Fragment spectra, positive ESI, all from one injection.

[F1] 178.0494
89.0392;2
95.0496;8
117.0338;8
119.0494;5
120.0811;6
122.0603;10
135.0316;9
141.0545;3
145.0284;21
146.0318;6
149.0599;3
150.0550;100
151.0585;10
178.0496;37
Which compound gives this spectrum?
Ion C9H8NO3+, likely [M+H]+ of C9H7NO3; structure open. Estimated probability 0.81. Observed at 1.5 min.
Possible structures for C9H7NO3 [M+H]+ (probability): 5-Methoxyisatin, COc1ccc2c(c1)C(=O)C(=O)N2 18%; none of these 82%
Annotated peaks: 95.0496: C6H7O+ loss of C3HNO2; 117.0338: C8H5O+ loss of CH3NO2; 119.0494: C8H7O+ loss of CHNO2; 122.0603: C7H8NO+ loss of C2O2; 150.0550: C8H8NO2+ loss of CO; 178.0496: precursor

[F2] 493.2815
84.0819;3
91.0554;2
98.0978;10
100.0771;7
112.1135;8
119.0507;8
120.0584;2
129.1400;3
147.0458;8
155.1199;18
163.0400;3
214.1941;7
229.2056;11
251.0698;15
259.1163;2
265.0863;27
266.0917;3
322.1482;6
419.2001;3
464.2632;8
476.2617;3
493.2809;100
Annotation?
Ion formula C28H37N4O4+; adduct and structure open. A better scan would help confirm this. Observed at 1.5 min.

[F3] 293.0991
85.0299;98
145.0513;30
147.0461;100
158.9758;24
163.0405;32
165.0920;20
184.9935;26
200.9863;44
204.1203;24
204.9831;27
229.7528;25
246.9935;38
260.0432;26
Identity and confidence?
Fragments with one fitting formula: 165.0920 C10H13O2+, 145.0513 C7H5N4+. Formula: undetermined. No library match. Observed at 1.5 min.

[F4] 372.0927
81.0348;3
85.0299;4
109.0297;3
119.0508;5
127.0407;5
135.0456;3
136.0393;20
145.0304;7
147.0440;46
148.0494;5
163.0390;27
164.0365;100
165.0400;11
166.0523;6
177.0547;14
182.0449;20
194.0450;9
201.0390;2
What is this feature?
Tentative composition C15H18NO10+. Estimated probability 0.51. Observed at 1.6 min.
Annotated peaks: 136.0393: C7H6NO2+; 147.0440: C9H7O2+; 163.0390: C9H7O3+; 177.0547: C10H9O3+ loss of C5H9NO7; 182.0449: C8H8NO4+ loss of C7H10O6; 194.0450: C9H8NO4+ loss of C6H10O6

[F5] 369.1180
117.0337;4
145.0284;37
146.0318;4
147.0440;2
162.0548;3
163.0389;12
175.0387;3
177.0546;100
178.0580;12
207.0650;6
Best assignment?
[M+H]+ of C17H20O9; best candidate, uncertain: 3-O-Feruloylquinic acid, COc1cc(C=CC(=O)OC2CC(O)(C(=O)O)CC(O)C2O)ccc1O. Likely class: Organooxygen compounds. Estimated probability 0.69. Observed at 1.6 min.
Possible structures for C17H20O9 [M+H]+ (probability): 3-O-Feruloylquinic acid, COc1cc(C=CC(=O)OC2CC(O)(C(=O)O)CC(O)C2O)ccc1O 69%; COc1ccc(C=CC(=O)OC2CC(O)(C(=O)O)CC(O)C2O)cc1O 8%; 4-Feruloylquinic acid, COc1cc(C=CC(=O)OC2C(O)CC(O)(C(=O)O)CC2O)ccc1O 4%; none of these 19%
Annotated peaks: 145.0284: C9H5O2+; 163.0389: C9H7O3+; 177.0546: C10H9O3+ loss of C7H12O6; 207.0650: C11H11O4+ loss of C6H10O5

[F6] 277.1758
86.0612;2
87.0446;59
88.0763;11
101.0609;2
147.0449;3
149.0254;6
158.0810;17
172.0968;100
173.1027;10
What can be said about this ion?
Tentative composition C12H25N2O5+. Estimated probability 0.90. Observed at 1.6 min.
Annotated peaks: 87.0446: C4H7O2+ loss of C8H18N2O3; 88.0763: C4H10NO+ loss of C8H15NO4; 158.0810: C7H12NO3+ loss of C5H13NO2; 172.0968: C8H14NO3+ loss of C4H11NO2

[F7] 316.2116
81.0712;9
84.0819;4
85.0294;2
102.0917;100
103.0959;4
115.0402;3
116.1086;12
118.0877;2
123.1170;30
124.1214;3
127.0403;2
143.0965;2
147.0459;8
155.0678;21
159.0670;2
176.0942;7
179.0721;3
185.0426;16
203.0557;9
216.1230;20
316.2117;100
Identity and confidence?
[M+H]+ of C16H29NO5; a weak lead is COC(=O)CCC(=O)OCCN1C(C)(C)CC(O)CC1(C)C or something close to it. A better scan would help confirm this. Estimated probability 0.52. Observed at 1.6 min.
Possible structures for C16H29NO5 [M+H]+ (probability): COC(=O)CCC(=O)OCCN1C(C)(C)CC(O)CC1(C)C 29%; C=C(CC(=O)OC)OOCCN1C(C)(C)CC(O)CC1(C)C 6%; COC(=O)CCC(=O)OCCN1C(C)(C)CCC(O)C1(C)C 4%; COC(=O)CCC(=O)OC1CC(C)(C)N(CCO)C(C)(C)C1 (in silico) 3%; none of these 58%
Annotated peaks: 102.0917: C5H12NO+; 123.1170: C9H15+ loss of C7H15NO5; 216.1230: C10H18NO4+ loss of C6H12O; 316.2117: precursor

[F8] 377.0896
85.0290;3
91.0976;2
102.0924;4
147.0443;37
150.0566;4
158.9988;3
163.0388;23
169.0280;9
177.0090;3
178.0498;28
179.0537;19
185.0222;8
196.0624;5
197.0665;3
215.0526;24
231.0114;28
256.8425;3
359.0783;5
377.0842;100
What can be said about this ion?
Fragments with one fitting formula: 102.0924 C5H12NO+, 85.0290 C4H5O2+. Formula: undetermined. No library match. Observed at 1.6 min.

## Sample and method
Source: Zea mays
MS platform: Q-Exactive
Study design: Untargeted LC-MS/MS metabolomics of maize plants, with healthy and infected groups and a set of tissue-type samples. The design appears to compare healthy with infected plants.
Health: healthy
Method: Q-Exactive LC-MS/MS
Data set: 3D-Maize I
MassIVE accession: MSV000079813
